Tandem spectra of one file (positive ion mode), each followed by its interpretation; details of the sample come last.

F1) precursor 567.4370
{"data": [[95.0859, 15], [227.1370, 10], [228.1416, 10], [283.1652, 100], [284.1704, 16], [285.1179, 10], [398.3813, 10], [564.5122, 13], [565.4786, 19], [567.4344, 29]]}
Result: Fragments with one fitting formula: 95.0859 C7H11+. No formula scored well. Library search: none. Retention 11.7 min.

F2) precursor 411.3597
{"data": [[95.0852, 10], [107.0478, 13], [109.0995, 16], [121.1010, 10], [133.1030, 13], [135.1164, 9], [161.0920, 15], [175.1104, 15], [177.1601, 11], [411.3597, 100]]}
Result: Best ion formula, uncertain: C29H47O+. A better scan would help confirm this. Retention 11.7 min.

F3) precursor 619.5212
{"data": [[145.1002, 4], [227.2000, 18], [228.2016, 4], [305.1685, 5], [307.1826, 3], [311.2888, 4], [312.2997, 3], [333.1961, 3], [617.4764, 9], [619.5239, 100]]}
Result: Fragments with one fitting formula: 145.1002 C11H13+. No formula scored well. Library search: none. Retention 11.8 min.

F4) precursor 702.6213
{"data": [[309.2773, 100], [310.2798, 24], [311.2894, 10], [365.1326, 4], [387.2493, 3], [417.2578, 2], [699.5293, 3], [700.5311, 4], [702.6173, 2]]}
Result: Best ion formula, uncertain: C41H84NO7+. Confidence 0.55. Retention 11.8 min.
Assigned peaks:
  702.6173 precursor
  309.2773 C20H37O2+

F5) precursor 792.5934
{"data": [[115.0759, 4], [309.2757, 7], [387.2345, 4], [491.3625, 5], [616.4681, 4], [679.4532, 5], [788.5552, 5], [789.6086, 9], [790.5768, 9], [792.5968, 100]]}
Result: Composition C44H83NNaO9+; not identified further. Another ion of the same compound would help confirm this. Retention 11.9 min.

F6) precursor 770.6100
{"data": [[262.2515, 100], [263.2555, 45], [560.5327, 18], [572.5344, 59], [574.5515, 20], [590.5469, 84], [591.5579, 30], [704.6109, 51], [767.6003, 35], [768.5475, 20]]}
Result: Ion C44H84NO9+, likely [M+H]+ of C44H83NO9; structure open. Confidence 0.81. Retention 11.9 min.
Assigned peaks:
  590.5469 C38H72NO3+
  574.5515 C38H72NO2+
  560.5327 C41H68+•
  262.2515 C18H32N+

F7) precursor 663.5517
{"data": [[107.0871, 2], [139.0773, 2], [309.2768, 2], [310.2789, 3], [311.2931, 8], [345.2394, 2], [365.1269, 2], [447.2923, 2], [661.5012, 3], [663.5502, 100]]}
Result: Best ion formula, uncertain: C41H75O6+. Retention 11.9 min.

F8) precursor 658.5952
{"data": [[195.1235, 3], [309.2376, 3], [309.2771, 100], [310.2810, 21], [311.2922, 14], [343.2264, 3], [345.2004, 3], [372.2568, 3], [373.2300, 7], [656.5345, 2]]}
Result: Best ion formula, uncertain: C39H80NO6+. Confidence 0.59. Retention 12.0 min.
Assigned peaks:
  311.2922 C20H39O2+
  309.2771 C20H37O2+
Candidates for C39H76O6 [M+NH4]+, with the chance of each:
  CCCCCCCCC=CCCCCCCCC(=O)OCCOCCOCCOCCOCCCCCCCCCCCCC (in silico), p=0.15
  not listed, p=0.85

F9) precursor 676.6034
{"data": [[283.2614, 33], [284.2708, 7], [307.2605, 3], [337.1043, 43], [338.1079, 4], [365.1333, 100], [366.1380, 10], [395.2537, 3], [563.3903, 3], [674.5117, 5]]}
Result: Best ion formula, uncertain: C39H82NO7+. Retention 12.0 min.

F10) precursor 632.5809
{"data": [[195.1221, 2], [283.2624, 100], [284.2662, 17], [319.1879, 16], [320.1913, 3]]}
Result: Tentatively CCCCCCCCCCCCCCCC(=O)OCCOCCOCCOCCOCCCCCCCCCCCCC or a related isomer (C37H74O6, [M+NH4]+). Confidence 0.52. Retention 12.0 min.
Assigned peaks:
  283.2624 C18H35O2+
Candidates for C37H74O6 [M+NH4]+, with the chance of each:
  CCCCCCCCCCCCCCCC(=O)OCCOCCOCCOCCOCCCCCCCCCCCCC, p=0.39
  not listed, p=0.61

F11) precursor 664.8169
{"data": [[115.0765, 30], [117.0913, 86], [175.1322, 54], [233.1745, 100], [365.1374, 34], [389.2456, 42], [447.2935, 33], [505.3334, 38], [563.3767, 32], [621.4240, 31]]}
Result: Fragments with one fitting formula: 117.0913 C6H13O2+. No formula scored well. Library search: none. Retention 12.1 min.

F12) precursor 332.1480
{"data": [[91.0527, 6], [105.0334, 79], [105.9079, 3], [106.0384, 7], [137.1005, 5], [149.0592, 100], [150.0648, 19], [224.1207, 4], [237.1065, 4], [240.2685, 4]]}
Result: Best structure, with high confidence: Diethylene glycol dibenzoate, O=C(OCCOCCOC(=O)c1ccccc1)c1ccccc1 (C18H18O5, [M+NH4]+). A better scan would help confirm this. Confidence 0.91. Retention 12.1 min.
Assigned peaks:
  149.0592 C9H9O2+
  105.0334 C7H5O+ benzoyl
Candidates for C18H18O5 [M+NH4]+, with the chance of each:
  Diethylene glycol dibenzoate, O=C(OCCOCCOC(=O)c1ccccc1)c1ccccc1, p=0.91
  not listed, p=0.09

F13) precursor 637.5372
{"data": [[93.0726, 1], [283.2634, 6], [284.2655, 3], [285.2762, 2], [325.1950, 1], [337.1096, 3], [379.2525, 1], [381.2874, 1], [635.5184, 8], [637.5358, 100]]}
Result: Best ion formula, uncertain: C39H73O6+. A better scan would help confirm this. Retention 12.1 min.

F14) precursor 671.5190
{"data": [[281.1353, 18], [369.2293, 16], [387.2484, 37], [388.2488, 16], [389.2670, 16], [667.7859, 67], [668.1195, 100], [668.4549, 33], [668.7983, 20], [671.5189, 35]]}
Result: No formula scored well. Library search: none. Retention 12.2 min.

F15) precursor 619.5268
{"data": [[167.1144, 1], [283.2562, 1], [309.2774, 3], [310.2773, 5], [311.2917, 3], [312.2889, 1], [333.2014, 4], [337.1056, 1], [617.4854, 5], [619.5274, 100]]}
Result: Best ion formula, uncertain: C39H71O5+. A better scan would help confirm this. Retention 12.3 min.

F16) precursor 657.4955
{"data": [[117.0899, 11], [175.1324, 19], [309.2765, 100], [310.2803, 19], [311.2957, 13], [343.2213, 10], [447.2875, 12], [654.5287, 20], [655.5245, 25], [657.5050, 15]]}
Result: No formula scored well. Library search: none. Retention 12.3 min.

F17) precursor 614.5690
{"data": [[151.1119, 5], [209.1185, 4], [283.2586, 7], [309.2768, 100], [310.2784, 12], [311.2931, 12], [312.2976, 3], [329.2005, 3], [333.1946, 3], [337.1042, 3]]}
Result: Ion C37H76NO5+, likely [M+NH4]+ of C37H72O5; structure open. Confidence 0.79. Retention 12.4 min.
Assigned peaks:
  311.2931 C20H39O2+
  309.2768 C20H37O2+
  151.1119 C10H15O+

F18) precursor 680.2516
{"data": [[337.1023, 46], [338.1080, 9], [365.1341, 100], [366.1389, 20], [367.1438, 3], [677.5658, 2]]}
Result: Ranked ion formulas (unconfirmed): C30H43NNaO15+ (75% of fragment height). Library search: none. Retention 12.4 min.

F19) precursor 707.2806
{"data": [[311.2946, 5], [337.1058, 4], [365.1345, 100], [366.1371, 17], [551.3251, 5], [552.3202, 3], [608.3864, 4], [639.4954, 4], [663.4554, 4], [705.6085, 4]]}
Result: Best ion formula, uncertain: C40H44NaO10+. Confidence 0.65. Retention 12.5 min.
Assigned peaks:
  365.1345 C20H22NaO5+
  337.1058 C20H17O5+

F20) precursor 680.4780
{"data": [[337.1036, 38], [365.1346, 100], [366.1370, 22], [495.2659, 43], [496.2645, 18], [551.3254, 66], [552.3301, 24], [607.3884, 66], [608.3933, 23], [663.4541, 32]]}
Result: Best ion formula, uncertain: C42H67NO4P+. A better scan would help confirm this. Retention 12.6 min.

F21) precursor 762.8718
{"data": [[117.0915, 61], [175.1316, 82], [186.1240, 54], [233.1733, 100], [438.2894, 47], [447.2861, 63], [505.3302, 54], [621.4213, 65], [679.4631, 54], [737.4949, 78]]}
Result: No formula scored well. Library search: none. Retention 12.6 min.

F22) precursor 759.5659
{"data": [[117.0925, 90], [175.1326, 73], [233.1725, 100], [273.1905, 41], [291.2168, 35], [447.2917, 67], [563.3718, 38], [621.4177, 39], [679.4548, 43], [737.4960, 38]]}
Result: No formula scored well. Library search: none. Retention 12.8 min.

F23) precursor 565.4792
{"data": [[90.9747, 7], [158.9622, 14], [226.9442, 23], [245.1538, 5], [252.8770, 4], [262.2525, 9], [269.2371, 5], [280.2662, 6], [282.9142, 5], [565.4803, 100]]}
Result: Best ion formula, uncertain: C33H66NaO5+. Another ion of the same compound would help confirm this. Retention 12.8 min.

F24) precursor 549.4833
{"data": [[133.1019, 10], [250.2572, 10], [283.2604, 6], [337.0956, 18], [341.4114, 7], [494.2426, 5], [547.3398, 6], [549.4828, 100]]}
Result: Best ion formula, uncertain: C33H66NaO4+. Another ion of the same compound would help confirm this. Retention 12.9 min.

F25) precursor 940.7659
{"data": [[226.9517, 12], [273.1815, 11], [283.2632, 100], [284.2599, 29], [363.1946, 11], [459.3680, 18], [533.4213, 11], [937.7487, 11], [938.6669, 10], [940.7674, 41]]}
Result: A weak lead: PA 52:3, C55H103O8P, [M+NH4]+. A better scan would help confirm this. Confidence 0.65. Retention 12.9 min.
Assigned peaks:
  940.7674 precursor
  533.4213 C33H57O5+
  363.1946 C24H27O3+
  283.2632 C18H35O2+

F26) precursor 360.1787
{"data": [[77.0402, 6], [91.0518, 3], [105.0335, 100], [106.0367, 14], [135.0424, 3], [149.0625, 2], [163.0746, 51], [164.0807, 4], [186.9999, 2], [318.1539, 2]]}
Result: Best ion formula, uncertain: C20H26NO5+. Confidence 0.63. Retention 13.0 min.
Assigned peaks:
  163.0746 C10H11O2+
  105.0335 C7H5O+
Candidates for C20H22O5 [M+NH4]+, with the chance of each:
  Di(propylene glycol) dibenzoate, CC(COCC(C)OC(=O)c1ccccc1)OC(=O)c1ccccc1, p=0.29
  2-(2-benzoyloxypropoxy)propyl benzoate, CC(COC(=O)c1ccccc1)OCC(C)OC(=O)c1ccccc1, p=0.19
  2-(1-benzoyloxypropan-2-yloxy)propyl benzoate, CC(COC(=O)c1ccccc1)OC(C)COC(=O)c1ccccc1, p=0.06
  3-(3-benzoyloxypropoxy)propyl benzoate, O=C(OCCCOCCCOC(=O)c1ccccc1)c1ccccc1, p=0.04
  not listed, p=0.42

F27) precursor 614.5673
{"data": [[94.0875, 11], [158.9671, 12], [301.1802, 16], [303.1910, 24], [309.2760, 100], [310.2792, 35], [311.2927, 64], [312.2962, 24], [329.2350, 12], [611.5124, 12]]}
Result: Best ion formula, uncertain: C37H76NO5+. A better scan would help confirm this. Retention 13.0 min.

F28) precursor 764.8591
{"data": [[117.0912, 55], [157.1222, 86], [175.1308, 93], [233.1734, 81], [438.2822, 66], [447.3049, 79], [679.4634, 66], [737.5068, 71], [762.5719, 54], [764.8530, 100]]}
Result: Fragments with one fitting formula: 157.1222 C9H17O2+, 117.0912 C6H13O2+. No formula scored well. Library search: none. Retention 13.1 min.

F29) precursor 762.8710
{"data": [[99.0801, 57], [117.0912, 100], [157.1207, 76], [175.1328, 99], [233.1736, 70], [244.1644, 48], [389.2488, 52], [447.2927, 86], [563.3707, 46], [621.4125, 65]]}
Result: Fragments with one fitting formula: 117.0912 C6H13O2+. No formula scored well. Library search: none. Retention 13.1 min.

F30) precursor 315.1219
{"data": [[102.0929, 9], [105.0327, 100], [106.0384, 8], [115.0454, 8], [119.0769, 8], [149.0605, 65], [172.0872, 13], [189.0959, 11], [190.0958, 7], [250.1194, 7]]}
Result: Likely Diethylene glycol dibenzoate, O=C(OCCOCCOC(=O)c1ccccc1)c1ccccc1 (C18H18O5, [M+H]+). A better scan would help confirm this. Confidence 0.87. Retention 13.1 min.
Assigned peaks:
  172.0872 C12H12O+•
  105.0327 C7H5O+ benzoyl
Candidates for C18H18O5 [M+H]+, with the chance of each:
  Diethylene glycol dibenzoate, O=C(OCCOCCOC(=O)c1ccccc1)c1ccccc1, p=0.87
  not listed, p=0.13

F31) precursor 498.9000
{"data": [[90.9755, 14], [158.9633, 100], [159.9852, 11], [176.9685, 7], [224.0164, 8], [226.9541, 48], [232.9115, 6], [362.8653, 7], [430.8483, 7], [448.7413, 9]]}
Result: Reads as inorganic or metal-containing ion. Confidence 0.80. Retention 13.3 min.

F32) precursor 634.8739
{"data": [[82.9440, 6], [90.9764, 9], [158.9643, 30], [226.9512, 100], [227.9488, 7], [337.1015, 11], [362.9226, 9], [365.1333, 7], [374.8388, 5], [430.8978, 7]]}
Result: Reads as inorganic or metal-containing ion. A better scan would help confirm this. Confidence 0.78. Retention 13.3 min.

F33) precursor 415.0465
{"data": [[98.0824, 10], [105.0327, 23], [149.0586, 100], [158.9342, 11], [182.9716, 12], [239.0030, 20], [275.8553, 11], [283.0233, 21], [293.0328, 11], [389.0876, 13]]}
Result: [M+H]+ of C15H15ClN4O6S; best candidate, uncertain: CCOC(=O)c1ccccc1S(=O)(=O)NC(=O)Nc1nc(Cl)cc(OC)n1. Confidence 0.68. Retention 13.5 min.
Assigned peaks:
  105.0327 C7H5O+
Candidates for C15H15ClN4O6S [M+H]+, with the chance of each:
  CCOC(=O)c1ccccc1S(=O)(=O)NC(=O)Nc1nc(Cl)cc(OC)n1, p=0.68
  CCc1cccc(S(=O)(=O)NC(=O)Nc2nc(Cl)cc(OC)n2)c1C(=O)O, p=0.03
  not listed, p=0.29

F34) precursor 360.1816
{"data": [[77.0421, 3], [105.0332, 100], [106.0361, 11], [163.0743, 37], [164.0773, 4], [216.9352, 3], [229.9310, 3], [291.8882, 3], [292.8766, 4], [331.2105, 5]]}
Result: Composition C20H26NO5+; not identified further. A better scan would help confirm this. Confidence 0.91. Retention 13.5 min.
Assigned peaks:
  163.0743 C10H11O2+
  105.0332 C7H5O+

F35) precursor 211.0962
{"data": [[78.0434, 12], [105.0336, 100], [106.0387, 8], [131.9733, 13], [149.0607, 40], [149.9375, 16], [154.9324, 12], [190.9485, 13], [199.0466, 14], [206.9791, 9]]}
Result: Best ion formula, uncertain: C11H15O4+. Retention 13.6 min.

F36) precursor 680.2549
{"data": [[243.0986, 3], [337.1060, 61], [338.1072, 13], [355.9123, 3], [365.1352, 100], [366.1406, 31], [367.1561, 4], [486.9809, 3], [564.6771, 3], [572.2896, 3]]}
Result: Ranked ion formulas (unconfirmed): C36H39N3NaO9+ (67% of fragment height). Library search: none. Retention 13.7 min.

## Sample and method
Organism or sample type: Homo sapiens
Mass spectrometer: maXis
Study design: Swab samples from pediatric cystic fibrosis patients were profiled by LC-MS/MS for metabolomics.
Clinical group: pediatric cystic fibrosis
Method: maXis LC-MS/MS
Dataset: Pediatric CF samples
Tags: Cystic fibrosis, pediatric
Repository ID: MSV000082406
